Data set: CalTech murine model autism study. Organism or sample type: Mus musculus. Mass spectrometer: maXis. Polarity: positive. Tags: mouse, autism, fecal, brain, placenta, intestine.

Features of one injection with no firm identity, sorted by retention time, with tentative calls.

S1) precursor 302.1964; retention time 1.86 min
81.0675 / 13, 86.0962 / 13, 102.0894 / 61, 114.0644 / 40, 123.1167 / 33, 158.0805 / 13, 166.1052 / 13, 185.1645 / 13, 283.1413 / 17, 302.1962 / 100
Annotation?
Best ion formula, uncertain: C15H28NO5+. A better scan would help confirm this.

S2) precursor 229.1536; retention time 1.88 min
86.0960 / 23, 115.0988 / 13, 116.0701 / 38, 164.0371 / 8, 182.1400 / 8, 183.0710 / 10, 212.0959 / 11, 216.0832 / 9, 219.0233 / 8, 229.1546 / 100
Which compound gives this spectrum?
Composition C11H21N2O3+; not identified further. A better scan would help confirm this.

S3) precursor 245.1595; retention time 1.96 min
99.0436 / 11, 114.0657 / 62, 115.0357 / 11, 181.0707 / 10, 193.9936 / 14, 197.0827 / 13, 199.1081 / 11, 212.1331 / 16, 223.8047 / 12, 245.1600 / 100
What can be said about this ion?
Best ion formula, uncertain: C10H21N4O3+. A better scan would help confirm this.
